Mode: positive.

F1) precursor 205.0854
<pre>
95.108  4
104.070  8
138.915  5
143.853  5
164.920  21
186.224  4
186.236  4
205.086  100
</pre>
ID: Tentative composition C12H13O3+. This scan alone may not settle the call. Elutes at 892 s.

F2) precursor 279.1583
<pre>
106.849  1
149.023  100 = C8H5O3+
175.797  1
201.046  2
220.971  2
253.305  1
</pre>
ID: Likely formula C16H22O4 ([M+H]+, ion C16H23O4+). Class: Benzene and substituted derivatives. Confidence 0.91. Elutes at 909 s.
Ranked candidates for C16H22O4 [M+H]+: Dibutyl phthalate, CCCCOC(=O)c1ccccc1C(=O)OCCCC 0.30; Diisobutyl phthalate, CC(C)COC(=O)c1ccccc1C(=O)OCC(C)C 0.08; MEHP, CCCCC(CC)COC(=O)c1ccccc1C(=O)O 0.05; Octyl hydrogen phthalate, CCCCCCCCOC(=O)c1ccccc1C(=O)O 0.05; other 0.52

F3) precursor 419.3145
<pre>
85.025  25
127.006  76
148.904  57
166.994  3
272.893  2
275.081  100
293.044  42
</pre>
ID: Ion formula C26H43O4+; adduct and structure open. This scan alone may not settle the call. Some main peaks are unassigned, so the spectrum may be mixed. Elutes at 915 s.

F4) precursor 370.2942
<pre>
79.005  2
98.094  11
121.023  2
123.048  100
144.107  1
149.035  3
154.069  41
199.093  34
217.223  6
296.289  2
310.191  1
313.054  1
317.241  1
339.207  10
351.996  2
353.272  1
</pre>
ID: Tentative composition C21H40NO4+. This scan alone may not settle the call. Some main peaks are unassigned, so the spectrum may be mixed. Elutes at 916 s.

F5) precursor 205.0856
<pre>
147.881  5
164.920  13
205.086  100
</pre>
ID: Tentative composition C12H13O3+. This scan alone may not settle the call. Elutes at 923 s.

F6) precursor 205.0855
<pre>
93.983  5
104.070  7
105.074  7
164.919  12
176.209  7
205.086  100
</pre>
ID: Tentative composition C12H13O3+. This scan alone may not settle the call. Elutes at 943 s.

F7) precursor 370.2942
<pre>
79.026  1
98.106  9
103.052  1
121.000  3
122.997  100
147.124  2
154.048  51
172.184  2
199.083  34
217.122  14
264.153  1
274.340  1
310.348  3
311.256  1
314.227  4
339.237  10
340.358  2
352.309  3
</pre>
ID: Tentative composition C21H40NO4+. This scan alone may not settle the call. Some main peaks are unassigned, so the spectrum may be mixed. Elutes at 947 s.

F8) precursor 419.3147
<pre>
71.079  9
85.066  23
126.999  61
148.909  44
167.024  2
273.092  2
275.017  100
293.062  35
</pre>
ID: Ion formula C26H43O4+; adduct and structure open. This scan alone may not settle the call. Some main peaks are unassigned, so the spectrum may be mixed. Elutes at 956 s.

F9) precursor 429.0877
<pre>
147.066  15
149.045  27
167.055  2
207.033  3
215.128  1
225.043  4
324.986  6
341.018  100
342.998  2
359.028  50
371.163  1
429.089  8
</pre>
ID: Reads as siloxane background ion. Confidence 0.95. Elutes at 966 s.

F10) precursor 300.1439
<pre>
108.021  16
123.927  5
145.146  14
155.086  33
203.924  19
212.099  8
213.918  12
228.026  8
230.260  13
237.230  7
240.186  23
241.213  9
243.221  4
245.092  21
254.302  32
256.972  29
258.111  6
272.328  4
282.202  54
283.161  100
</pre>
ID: Low-mass fragments fit 155.086 C12H11+, 145.146 C6H17N4+. Elutes at 991 s.

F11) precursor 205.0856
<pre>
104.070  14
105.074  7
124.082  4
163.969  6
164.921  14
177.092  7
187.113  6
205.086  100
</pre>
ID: Tentative composition C12H13O3+. This scan alone may not settle the call. Elutes at 991 s.

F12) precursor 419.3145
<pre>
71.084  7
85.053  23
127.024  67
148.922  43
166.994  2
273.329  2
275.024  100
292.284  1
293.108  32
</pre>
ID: Ion formula C26H43O4+; adduct and structure open. This scan alone may not settle the call. Some main peaks are unassigned, so the spectrum may be mixed. Elutes at 996 s.

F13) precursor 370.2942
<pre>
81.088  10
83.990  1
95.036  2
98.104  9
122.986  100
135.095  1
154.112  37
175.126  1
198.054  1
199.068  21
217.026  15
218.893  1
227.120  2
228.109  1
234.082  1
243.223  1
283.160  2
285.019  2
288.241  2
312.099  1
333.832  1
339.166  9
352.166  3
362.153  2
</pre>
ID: Tentative composition C21H40NO4+. This scan alone may not settle the call. Some main peaks are unassigned, so the spectrum may be mixed. Elutes at 996 s.

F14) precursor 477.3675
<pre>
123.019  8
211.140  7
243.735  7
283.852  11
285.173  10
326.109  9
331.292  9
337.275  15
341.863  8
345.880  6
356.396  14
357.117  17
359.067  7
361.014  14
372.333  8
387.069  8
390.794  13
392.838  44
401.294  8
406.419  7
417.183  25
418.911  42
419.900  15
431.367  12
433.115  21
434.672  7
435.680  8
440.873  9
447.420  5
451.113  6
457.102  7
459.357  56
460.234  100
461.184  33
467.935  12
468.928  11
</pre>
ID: Tentative composition C28H49N2O4+. Some main peaks are unassigned, so the spectrum may be mixed. Elutes at 1011 s.

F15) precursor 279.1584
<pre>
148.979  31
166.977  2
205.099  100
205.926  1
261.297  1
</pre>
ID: Ion formula C16H23O4+; adduct and structure open. This scan alone may not settle the call. Elutes at 1028 s.

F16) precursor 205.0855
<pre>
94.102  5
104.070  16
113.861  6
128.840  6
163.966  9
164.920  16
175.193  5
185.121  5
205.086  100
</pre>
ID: Tentative composition C12H13O3+. This scan alone may not settle the call. Elutes at 1031 s.

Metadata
MS platform: LTQ Velos ETD
Study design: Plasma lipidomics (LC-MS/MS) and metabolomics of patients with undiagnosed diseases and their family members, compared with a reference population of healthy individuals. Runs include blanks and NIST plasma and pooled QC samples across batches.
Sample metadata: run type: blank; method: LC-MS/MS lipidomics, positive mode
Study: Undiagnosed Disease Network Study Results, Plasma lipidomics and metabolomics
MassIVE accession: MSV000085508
